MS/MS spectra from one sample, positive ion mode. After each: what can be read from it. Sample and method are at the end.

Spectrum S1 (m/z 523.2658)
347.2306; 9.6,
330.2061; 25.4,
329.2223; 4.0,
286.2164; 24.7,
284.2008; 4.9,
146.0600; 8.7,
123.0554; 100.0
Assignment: Ranked ion formulas (unconfirmed): C26H39N2O9+ (94% of fragment height). Small ions: 123.0554 C6H7N2O+. It comes off at 4.2 min.

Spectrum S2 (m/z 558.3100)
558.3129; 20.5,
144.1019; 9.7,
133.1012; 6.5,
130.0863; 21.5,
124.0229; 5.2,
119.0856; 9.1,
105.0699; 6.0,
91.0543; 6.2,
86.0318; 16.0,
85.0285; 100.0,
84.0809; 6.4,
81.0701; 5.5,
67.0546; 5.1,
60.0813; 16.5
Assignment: Small ions: 133.1012 C10H13+, 119.0856 C9H11+, 105.0699 C8H9+, 91.0543 C7H7+, 85.0285 C4H5O2+, 84.0809 C5H10N+, 81.0701 C6H9+, 67.0546 C5H7+, 60.0813 C3H10N+. Often a marker: 85.0285 (the acylcarnitine marker); isomers are possible. It comes off at 4.4 min.

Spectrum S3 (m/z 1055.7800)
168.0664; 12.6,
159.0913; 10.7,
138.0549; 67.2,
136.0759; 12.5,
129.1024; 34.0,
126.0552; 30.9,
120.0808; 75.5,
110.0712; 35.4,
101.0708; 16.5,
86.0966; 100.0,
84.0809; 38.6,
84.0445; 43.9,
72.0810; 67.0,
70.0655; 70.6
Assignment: Small ions: 168.0664 C8H10NO3+, 159.0913 C10H11N2+, 136.0759 C8H10NO+, 129.1024 C6H13N2O+, 126.0552 C6H8NO2+, 120.0808 C8H10N+, 110.0712 C5H8N3+, 101.0708 C4H9N2O+, 86.0966 C5H12N+, 84.0809 C5H10N+, 84.0445 C4H6NO+, 72.0810 C4H10N+, 70.0655 C4H8N+. Often a marker: 120.0808 (phenylalanine immonium), 110.0712 (histidine immonium), 86.0966 (leucine or isoleucine immonium); isomers are possible. It comes off at 4.7 min.

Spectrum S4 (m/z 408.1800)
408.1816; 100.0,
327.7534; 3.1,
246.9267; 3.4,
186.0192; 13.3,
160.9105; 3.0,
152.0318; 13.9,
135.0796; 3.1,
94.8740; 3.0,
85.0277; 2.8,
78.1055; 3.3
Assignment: Ion formula probably C19H31NNaO5S+. Another ion of the same compound would help confirm this. It comes off at 4.8 min.
Peak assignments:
- m/z 85.0277 C4H5O2+
- m/z 135.0796 C9H11O+
- m/z 152.0318 C5H7NNaO3+
- m/z 408.1816 C19H31NNaO5S+ precursor

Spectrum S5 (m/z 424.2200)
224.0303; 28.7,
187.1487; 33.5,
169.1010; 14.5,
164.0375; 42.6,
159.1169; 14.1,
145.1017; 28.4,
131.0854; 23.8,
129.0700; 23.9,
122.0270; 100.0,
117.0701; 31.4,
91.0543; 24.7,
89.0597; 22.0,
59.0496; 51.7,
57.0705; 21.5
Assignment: Small ions: 169.1010 C13H13+, 159.1169 C12H15+, 145.1017 C11H13+, 131.0854 C10H11+, 129.0700 C10H9+, 117.0701 C9H9+, 91.0543 C7H7+, 89.0597 C4H9O2+, 59.0496 C3H7O+, 57.0705 C4H9+. Often a marker: 91.0543 (benzyl or tropylium), 89.0597 (polyethylene glycol unit); isomers are possible. It comes off at 5.1 min.

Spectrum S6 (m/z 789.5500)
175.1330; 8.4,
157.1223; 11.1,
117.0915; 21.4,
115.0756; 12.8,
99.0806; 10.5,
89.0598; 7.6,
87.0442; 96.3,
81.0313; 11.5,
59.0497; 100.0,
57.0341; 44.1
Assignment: Small ions: 117.0915 C6H13O2+, 115.0756 C6H11O2+, 99.0806 C6H11O+, 89.0598 C4H9O2+, 87.0442 C4H7O2+, 59.0497 C3H7O+, 57.0341 C3H5O+. It comes off at 7.1 min.

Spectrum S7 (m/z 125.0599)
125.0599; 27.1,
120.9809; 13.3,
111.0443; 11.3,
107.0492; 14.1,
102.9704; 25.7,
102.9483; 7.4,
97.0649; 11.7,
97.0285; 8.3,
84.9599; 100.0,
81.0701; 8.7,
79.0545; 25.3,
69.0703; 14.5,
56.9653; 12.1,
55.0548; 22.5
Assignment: Likely formula C7H8O2 ([M+H]+, ion C7H9O2+). Some main peaks are unassigned, so the spectrum may be mixed. It comes off at 9.0 min.

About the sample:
Organism: Homo sapiens
Instrument: Q Exactive
This injection: method: C18 positive ESI, Q Exactive; material: urine; extract: methanol; clinical group: healthy
Study: Amerindians UrbanizationGradient
